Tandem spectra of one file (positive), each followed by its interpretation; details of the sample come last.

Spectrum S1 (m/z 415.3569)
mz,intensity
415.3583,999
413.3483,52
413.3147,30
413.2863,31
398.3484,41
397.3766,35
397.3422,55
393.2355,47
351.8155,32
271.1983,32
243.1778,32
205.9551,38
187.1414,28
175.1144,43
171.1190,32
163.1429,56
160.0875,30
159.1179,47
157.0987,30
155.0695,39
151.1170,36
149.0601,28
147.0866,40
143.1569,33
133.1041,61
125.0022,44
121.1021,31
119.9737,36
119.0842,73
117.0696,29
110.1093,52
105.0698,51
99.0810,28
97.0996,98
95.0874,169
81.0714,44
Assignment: Composition C28H47O2+; not identified further. This scan alone may not settle the call. Retention 8.0 min.

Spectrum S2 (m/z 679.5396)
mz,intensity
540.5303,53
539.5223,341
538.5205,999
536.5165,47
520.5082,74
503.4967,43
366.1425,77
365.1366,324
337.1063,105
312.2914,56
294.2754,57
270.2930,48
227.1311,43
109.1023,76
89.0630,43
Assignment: Best ion formula, uncertain: C36H76N2O7P+. Confidence 0.61. Retention 8.1 min.
Peaks: 520.5082 = C34H66NO2+ | 538.5205 = C34H68NO3+

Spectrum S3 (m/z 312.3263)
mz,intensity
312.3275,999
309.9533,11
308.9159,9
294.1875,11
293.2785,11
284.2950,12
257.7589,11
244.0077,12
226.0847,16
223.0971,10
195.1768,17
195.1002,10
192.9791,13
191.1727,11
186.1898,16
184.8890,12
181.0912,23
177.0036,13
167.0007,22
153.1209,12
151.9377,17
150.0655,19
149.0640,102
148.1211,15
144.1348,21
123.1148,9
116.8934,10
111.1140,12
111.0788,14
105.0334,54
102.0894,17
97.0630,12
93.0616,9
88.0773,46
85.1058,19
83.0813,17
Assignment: Composition C20H42NO+; not identified further. This scan alone may not settle the call. Retention 8.1 min.

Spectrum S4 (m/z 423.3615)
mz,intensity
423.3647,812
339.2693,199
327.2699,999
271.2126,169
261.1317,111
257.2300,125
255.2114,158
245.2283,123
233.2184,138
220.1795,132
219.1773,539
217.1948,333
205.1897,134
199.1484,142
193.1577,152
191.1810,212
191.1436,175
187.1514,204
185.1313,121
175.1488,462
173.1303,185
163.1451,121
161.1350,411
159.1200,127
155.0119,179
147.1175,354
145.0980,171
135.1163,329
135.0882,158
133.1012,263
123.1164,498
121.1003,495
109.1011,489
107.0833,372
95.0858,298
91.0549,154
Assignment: Best ion formula, uncertain: C30H47O+. Confidence 0.59. Retention 8.1 min.
Peaks: 91.0549 = C7H7+ | 95.0858 = C7H11+ | 109.1011 = C8H13+ | 121.1003 = C9H13+ | 123.1164 = C9H15+ | 133.1012 = C10H13+ | 135.1163 = C10H15+ | 147.1175 = C11H15+ | 175.1488 = C13H19+ | 191.1436 = C13H19O+ | 199.1484 = C15H19+ | 217.1948 = C16H25+ | 255.2114 = C19H27+ | 327.2699 = C23H35O+ (loss of C7H12) | 339.2693 = C24H35O+ (loss of C6H12) | 423.3647 = C30H47O+ precursor

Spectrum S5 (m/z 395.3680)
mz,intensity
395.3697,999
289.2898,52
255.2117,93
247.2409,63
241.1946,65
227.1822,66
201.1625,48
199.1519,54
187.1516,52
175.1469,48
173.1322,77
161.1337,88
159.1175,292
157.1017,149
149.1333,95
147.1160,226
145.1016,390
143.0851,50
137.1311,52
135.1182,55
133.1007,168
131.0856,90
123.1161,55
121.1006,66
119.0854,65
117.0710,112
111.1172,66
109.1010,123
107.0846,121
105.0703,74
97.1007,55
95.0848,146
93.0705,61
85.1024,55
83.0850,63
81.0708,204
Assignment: Best ion formula, uncertain: C29H47+. Confidence 0.88. Retention 8.1 min.
Peaks: 81.0708 = C6H9+ | 83.0850 = C6H11+ | 93.0705 = C7H9+ | 95.0848 = C7H11+ | 97.1007 = C7H13+ | 105.0703 = C8H9+ | 107.0846 = C8H11+ | 109.1010 = C8H13+ | 111.1172 = C8H15+ | 119.0854 = C9H11+ | 121.1006 = C9H13+ | 123.1161 = C9H15+ | 131.0856 = C10H11+ | 133.1007 = C10H13+ | 143.0851 = C11H11+ | 145.1016 = C11H13+ | 149.1333 = C11H17+ | 157.1017 = C12H13+ | 159.1175 = C12H15+ | 173.1322 = C13H17+ | 241.1946 = C18H25+ | 255.2117 = C19H27+ | 289.2898 = C21H37+ | 395.3697 = C29H47+ precursor
Possible structures (probability): Ikshusterol, CCC(CCC(C)C1CCC2C3C(O)C=C4CC(O)CCC4(C)C3CCC12C)C(C)C as [M+H-2H2O]+ (0.19) | Stigmast-4-ene-3,6-diol, CCC(CCC(C)C1CCC2C3CC(O)C4=CC(O)CCC4(C)C3CCC12C)C(C)C as [M+H-2H2O]+ (0.04) | CCC(CCC(C)C1CCC2C3C=CC4=CC=CCC4(C)C3CCC12C)C(C)C as [M+H]+ (0.04) | something else (0.73)

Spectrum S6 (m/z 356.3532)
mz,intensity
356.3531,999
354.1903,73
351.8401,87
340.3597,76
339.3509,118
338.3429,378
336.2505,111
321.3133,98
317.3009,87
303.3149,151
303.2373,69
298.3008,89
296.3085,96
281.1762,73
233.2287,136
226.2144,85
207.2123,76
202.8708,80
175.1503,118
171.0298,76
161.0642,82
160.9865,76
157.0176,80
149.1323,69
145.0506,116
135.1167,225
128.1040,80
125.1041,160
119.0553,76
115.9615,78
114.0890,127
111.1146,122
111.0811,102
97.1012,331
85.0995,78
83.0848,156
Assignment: Composition C22H46NO2+; not identified further. Retention 8.2 min.

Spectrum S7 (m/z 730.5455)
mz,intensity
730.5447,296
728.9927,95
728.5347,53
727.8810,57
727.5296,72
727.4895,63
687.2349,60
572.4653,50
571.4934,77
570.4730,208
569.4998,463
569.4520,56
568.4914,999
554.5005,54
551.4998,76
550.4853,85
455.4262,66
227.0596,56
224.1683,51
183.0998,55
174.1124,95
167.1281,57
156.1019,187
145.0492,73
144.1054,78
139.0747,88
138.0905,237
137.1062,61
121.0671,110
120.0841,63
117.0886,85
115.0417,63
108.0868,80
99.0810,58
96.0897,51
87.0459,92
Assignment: Best ion formula, uncertain: C40H76NO10+. This scan alone may not settle the call. Retention 8.2 min.

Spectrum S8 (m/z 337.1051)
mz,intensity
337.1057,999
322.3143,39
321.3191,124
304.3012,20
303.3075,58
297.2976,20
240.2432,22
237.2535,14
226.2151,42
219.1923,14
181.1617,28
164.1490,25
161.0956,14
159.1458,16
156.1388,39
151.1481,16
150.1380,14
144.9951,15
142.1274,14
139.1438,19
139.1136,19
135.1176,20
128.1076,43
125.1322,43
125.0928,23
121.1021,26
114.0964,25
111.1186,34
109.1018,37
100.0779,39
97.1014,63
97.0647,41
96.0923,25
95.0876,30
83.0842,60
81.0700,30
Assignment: Best ion formula, uncertain: C18H18NaO5+. This scan alone may not settle the call. Retention 8.2 min.

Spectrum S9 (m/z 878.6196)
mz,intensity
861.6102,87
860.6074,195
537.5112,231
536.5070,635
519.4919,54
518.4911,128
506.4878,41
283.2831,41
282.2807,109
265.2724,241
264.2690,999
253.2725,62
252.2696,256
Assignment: Tentatively the lipid Hex2Cer 34:1;O3 (C46H87NO14, [M+H]+). Confidence 0.88. Retention 8.3 min.
Peaks: 252.2696 = C17H34N+ | 264.2690 = C18H34N+ | 860.6074 = C46H86NO13+ (loss of H2O)

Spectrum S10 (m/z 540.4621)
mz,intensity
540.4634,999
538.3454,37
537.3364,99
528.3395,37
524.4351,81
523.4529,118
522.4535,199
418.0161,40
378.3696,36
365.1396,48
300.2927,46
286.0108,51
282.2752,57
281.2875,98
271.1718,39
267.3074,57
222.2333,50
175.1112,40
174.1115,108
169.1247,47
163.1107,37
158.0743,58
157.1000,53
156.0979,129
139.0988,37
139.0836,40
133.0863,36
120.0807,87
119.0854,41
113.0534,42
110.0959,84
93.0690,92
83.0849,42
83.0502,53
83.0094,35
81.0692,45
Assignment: Best ion formula, uncertain: C32H62NO5+. Retention 8.3 min.

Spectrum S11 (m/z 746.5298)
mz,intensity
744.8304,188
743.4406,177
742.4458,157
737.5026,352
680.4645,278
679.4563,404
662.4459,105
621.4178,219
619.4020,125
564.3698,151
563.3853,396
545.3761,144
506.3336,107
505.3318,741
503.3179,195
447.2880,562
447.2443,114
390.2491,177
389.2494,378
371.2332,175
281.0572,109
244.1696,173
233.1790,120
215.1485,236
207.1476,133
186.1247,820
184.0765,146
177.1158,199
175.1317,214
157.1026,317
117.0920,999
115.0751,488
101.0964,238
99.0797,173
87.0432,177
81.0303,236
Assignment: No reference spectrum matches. No confident formula. By mass alone: 101.0964 C6H13O+. Retention 8.3 min.

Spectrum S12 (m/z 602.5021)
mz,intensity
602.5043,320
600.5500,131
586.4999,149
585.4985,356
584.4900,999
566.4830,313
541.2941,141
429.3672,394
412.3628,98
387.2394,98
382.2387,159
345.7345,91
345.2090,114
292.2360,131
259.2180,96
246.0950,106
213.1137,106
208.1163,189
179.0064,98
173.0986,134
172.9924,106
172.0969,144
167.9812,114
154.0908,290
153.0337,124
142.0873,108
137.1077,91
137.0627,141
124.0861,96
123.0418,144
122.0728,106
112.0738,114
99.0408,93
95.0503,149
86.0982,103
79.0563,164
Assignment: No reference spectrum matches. No confident formula. Precursor loses H2O to 584.4900. By mass alone: 172.0969 C8H14NO3+, 137.1077 C8H13N2+. Retention 8.3 min.

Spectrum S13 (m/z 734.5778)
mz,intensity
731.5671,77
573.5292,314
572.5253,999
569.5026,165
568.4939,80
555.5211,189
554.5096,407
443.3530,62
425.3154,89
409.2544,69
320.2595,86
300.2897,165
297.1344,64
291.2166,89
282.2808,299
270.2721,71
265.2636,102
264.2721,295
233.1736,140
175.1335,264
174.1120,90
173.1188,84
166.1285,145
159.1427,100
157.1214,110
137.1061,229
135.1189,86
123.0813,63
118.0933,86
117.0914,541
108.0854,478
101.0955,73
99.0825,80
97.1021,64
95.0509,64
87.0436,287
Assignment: Best ion formula, uncertain: C40H80NO10+. This scan alone may not settle the call. Confidence 0.78. Retention 8.3 min.
Peaks: 87.0436 = C4H7O2+ | 97.1021 = C7H13+ | 101.0955 = C6H13O+ | 117.0914 = C6H13O2+ | 123.0813 = C8H11O+ | 174.1120 = C8H16NO3+ | 175.1335 = C9H19O3+ | 291.2166 = C15H31O5+ | 297.1344 = C15H21O6+ | 300.2897 = C18H38NO2+ | 320.2595 = C20H34NO2+ | 568.4939 = C34H66NO5+ | 572.5253 = C34H70NO5+

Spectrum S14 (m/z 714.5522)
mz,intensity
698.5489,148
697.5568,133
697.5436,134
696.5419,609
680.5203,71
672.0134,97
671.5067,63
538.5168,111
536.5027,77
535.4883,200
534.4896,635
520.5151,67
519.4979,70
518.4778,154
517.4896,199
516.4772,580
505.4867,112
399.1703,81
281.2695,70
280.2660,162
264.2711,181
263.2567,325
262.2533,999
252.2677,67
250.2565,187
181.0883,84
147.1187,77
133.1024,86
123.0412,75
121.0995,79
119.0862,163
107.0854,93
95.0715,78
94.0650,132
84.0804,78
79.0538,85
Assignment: Tentatively the lipid HexCer 34:2;O3 (C40H75NO9, [M+H]+). Confidence 0.57. Retention 8.3 min.
Peaks: 79.0538 = C6H7+ | 84.0804 = C5H10N+ | 94.0650 = C6H8N+ | 107.0854 = C8H11+ | 119.0862 = C9H11+ | 262.2533 = C18H32N+ | 516.4772 = C34H62NO2+ | 518.4778 = C30H64NO5+ | 534.4896 = C34H64NO3+ | 535.4883 = C38H63O+ | 536.5027 = C34H66NO3+ | 696.5419 = C40H74NO8+ (loss of H2O)

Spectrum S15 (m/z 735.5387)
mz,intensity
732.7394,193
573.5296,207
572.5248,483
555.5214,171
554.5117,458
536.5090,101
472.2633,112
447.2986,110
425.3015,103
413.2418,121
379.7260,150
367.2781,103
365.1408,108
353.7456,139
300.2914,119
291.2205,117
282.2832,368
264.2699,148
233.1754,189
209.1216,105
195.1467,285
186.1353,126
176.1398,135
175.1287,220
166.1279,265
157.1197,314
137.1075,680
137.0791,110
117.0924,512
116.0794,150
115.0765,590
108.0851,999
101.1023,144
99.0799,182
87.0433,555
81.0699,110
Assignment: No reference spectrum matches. No confident formula. By mass alone: 137.1075 C8H13N2+, 81.0699 C6H9+. Retention 8.4 min.

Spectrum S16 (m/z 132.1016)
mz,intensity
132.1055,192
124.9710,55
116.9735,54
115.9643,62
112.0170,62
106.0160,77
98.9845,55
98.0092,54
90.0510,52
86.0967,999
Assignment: C6H14NO2+; most likely C6H13NO2 as [M+H]+. No structure assigned. Likely class: Carboxylic acids and derivatives. This scan alone may not settle the call. Confidence 0.88. Retention 8.4 min.
Peaks: 86.0967 = C5H12N+ (loss of CH2O2)
Possible structures for C6H13NO2 [M+H]+ (probability): Leucine, CC(C)CC(N)C(=O)O (0.43) | Isoleucine, CCC(C)C(N)C(=O)O (0.06) | something else (0.51)

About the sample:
Source: Homo sapiens
Acquired on: maXis
This injection: material: stool; clinical group: vaginal birth; extract: 90% EtOH; treatment: antibiotic use within <6 months
Data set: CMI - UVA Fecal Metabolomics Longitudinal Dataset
Keywords: CMI, GNPS, Fecal, Metabolomics
